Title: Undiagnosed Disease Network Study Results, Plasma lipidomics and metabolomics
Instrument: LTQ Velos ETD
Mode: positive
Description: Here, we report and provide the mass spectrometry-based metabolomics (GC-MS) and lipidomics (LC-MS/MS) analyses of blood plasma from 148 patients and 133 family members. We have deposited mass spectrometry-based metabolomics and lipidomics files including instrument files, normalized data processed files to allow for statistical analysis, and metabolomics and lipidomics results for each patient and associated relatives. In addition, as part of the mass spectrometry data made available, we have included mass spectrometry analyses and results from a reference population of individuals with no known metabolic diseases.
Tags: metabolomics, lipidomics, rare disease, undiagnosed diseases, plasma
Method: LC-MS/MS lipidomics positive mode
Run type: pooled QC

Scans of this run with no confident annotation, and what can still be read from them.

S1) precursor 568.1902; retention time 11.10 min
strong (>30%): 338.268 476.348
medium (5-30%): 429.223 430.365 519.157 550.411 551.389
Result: Likely siloxane background ion. A better scan would help confirm this.

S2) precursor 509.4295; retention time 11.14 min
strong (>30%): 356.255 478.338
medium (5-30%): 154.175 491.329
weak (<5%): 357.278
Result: Tentative composition C30H57N2O4+. A better scan would help confirm this. Some main peaks are unassigned, so the spectrum may be mixed.

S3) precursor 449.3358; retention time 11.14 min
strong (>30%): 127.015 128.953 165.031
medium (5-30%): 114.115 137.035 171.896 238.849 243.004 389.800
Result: Tentative composition C26H45N2O4+. A better scan would help confirm this.

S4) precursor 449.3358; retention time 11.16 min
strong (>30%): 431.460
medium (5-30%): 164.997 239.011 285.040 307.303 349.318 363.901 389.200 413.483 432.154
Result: Tentative composition C26H45N2O4+. A better scan would help confirm this. Some main peaks are unassigned, so the spectrum may be mixed.

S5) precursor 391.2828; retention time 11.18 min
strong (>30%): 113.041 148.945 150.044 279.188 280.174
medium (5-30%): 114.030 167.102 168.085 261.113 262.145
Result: Tentative composition C24H39O4+. A better scan would help confirm this. Some main peaks are unassigned, so the spectrum may be mixed.

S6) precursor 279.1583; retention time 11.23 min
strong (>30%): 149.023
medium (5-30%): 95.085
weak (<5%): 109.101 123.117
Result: [M+H]+ of C16H22O4; a weak lead is Dibutyl phthalate, CCCCOC(=O)c1ccccc1C(=O)OCCCC or something close to it.
Peak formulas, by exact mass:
- m/z 149.023 C8H5O3+
- m/z 123.117 C9H15+
- m/z 109.101 C8H13+
- m/z 95.085 C7H11+
Ranked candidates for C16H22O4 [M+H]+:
- Dibutyl phthalate, CCCCOC(=O)c1ccccc1C(=O)OCCCC 51%
- Diisobutyl phthalate, CC(C)COC(=O)c1ccccc1C(=O)OCC(C)C 7%
- MEHP, CCCCC(CC)COC(=O)c1ccccc1C(=O)O 5%
- not listed 37%

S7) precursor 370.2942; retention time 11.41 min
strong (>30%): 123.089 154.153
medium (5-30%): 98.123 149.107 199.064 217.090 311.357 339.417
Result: Tentative composition C21H40NO4+. A better scan would help confirm this. Some main peaks are unassigned, so the spectrum may be mixed.

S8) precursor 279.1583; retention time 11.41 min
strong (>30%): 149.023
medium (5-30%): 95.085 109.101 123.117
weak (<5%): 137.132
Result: [M+H]+ of C16H22O4; a weak lead is Dibutyl phthalate, CCCCOC(=O)c1ccccc1C(=O)OCCCC or something close to it. Class: Benzene and substituted derivatives.
Peak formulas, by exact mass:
- m/z 149.023 C8H5O3+
- m/z 137.132 C10H17+
- m/z 123.117 C9H15+
- m/z 109.101 C8H13+
- m/z 95.085 C7H11+
Ranked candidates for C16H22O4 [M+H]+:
- Dibutyl phthalate, CCCCOC(=O)c1ccccc1C(=O)OCCCC 50%
- Diisobutyl phthalate, CC(C)COC(=O)c1ccccc1C(=O)OCC(C)C 7%
- MEHP, CCCCC(CC)COC(=O)c1ccccc1C(=O)O 5%
- not listed 38%

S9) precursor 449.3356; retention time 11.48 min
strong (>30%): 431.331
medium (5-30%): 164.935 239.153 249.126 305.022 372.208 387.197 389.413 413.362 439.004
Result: Tentative composition C26H45N2O4+.

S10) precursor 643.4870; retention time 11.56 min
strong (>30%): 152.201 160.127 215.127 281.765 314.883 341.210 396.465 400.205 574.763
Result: Tentative composition C35H67N2O8+. This ion alone may not settle the call.

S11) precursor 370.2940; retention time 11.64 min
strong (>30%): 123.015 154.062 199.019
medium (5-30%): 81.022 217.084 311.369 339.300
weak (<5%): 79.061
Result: Tentative composition C21H40NO4+. A better scan would help confirm this.

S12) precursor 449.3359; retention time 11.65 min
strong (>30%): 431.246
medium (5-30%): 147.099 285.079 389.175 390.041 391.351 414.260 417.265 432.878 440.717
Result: Tentative composition C26H45N2O4+. A better scan would help confirm this. Some main peaks are unassigned, so the spectrum may be mixed.

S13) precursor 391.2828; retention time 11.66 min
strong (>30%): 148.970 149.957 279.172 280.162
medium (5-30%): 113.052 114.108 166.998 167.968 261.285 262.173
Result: Tentative composition C24H39O4+. A better scan would help confirm this. Some main peaks are unassigned, so the spectrum may be mixed.

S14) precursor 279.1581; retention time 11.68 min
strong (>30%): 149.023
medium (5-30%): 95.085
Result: [M+H]+ of C16H22O4; a weak lead is Dibutyl phthalate, CCCCOC(=O)c1ccccc1C(=O)OCCCC or something close to it.
Peak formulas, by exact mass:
- m/z 149.023 C8H5O3+
- m/z 95.085 C7H11+
Ranked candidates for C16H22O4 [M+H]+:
- Dibutyl phthalate, CCCCOC(=O)c1ccccc1C(=O)OCCCC 51%
- Diisobutyl phthalate, CC(C)COC(=O)c1ccccc1C(=O)OCC(C)C 7%
- MEHP, CCCCC(CC)COC(=O)c1ccccc1C(=O)O 5%
- not listed 37%

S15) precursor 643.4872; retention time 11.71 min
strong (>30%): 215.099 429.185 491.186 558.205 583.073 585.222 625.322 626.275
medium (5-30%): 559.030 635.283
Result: Tentative composition C35H67N2O8+. This ion alone may not settle the call.
